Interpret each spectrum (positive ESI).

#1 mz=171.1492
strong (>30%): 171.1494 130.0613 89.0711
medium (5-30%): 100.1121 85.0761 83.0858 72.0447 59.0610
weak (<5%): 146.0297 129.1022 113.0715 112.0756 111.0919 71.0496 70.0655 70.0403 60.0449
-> C9H19N2O+; most likely C9H18N2O as [M+H]+. No structure assigned. Retention 434 s.

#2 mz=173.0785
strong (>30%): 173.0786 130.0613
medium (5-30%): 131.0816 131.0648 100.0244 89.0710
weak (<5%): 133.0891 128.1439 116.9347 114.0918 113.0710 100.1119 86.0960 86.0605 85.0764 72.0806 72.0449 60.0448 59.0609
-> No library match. No confident formula. Retention 429 s.

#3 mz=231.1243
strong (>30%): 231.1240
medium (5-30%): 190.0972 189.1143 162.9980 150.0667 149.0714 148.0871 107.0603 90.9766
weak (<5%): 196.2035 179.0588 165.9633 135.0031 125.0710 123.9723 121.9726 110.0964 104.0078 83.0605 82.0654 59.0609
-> Ion formula C12H15N4O+; adduct and structure open. A better scan would help confirm this. Retention 426 s.
Peak formulas, by exact mass: 59.0609: C2H7N2+; 82.0654: C5H8N+; 83.0605: C4H7N2+; 107.0603: C6H7N2+; 110.0964: C7H12N+; 125.0710: C6H9N2O+; 148.0871: C8H10N3+ (loss of C4H5NO); 149.0714: C8H9N2O+ (loss of C4H6N2); 150.0667: C7H8N3O+ (loss of C5H7N); 189.1143: C10H13N4+ (loss of C2H2O); 190.0972: C10H12N3O+ (loss of C2H3N); 231.1240: C12H15N4O+ (precursor)

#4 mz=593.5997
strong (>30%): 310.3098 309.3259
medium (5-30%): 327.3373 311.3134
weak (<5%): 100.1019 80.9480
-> [M+H]+ of C38H76N2O2; probably CCCCCCCCCCCCCCCCCC(=O)NCCNC(=O)CCCCCCCCCCCCCCCCC or a near isomer. Retention 429 s.
Ranked candidates for C38H76N2O2 [M+H]+: CCCCCCCCCCCCCCCCCC(=O)NCCNC(=O)CCCCCCCCCCCCCCCCC 0.75; not listed 0.25
Peak formulas, by exact mass: 309.3259: C20H41N2+; 310.3098: C20H40NO+; 327.3373: C20H43N2O+

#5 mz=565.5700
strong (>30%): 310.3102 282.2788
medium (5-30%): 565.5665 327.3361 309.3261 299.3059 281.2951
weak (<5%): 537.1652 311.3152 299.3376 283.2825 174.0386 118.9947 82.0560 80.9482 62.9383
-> [M+H]+ of C36H72N2O2; probably N-[2-(hexadecanoylamino)ethyl]octadecanamide, CCCCCCCCCCCCCCCCCC(=O)NCCNC(=O)CCCCCCCCCCCCCCC or a near isomer. Class: Fatty Acyls. Retention 426 s.
Ranked candidates for C36H72N2O2 [M+H]+: N-[2-(hexadecanoylamino)ethyl]octadecanamide, CCCCCCCCCCCCCCCCCC(=O)NCCNC(=O)CCCCCCCCCCCCCCC 0.73; not listed 0.27
Peak formulas, by exact mass: 281.2951: C18H37N2+; 282.2788: C18H36NO+; 299.3059: C18H39N2O+; 309.3261: C20H41N2+; 310.3102: C20H40NO+; 327.3361: C20H43N2O+; 565.5665: C36H73N2O2+ (precursor)

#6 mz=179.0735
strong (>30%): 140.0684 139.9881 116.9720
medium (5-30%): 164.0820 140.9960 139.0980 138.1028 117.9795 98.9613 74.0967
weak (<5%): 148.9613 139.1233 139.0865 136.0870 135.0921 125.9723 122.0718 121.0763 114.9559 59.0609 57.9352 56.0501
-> Ion formula probably C7H15O3S+. A better scan would help confirm this. Much of the strong signal is not assigned to this ion. Retention 430 s.

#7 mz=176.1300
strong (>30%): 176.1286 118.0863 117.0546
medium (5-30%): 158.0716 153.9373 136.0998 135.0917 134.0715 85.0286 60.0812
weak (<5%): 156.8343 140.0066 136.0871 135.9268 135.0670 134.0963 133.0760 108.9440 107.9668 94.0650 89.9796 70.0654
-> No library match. No confident formula. Fragments with one fitting formula: 135.0917 C8H11N2+, 133.0760 C8H9N2+, 118.0863 C5H12NO2+, 117.0546 C5H9O3+, 60.0812 C3H10N+. Retention 429 s.

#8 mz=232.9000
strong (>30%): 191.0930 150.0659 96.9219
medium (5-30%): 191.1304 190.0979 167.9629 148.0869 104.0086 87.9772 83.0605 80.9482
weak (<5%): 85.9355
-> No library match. No confident formula. Retention 431 s.

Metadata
Source given for the study: environmental samples
Mass spectrometer: Q Exactive
Preparation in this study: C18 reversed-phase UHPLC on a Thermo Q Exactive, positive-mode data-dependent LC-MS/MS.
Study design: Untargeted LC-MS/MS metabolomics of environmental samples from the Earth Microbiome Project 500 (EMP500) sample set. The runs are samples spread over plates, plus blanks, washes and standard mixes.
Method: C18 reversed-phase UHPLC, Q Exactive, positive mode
Dataset: EMP 500 Metabolomics
Repository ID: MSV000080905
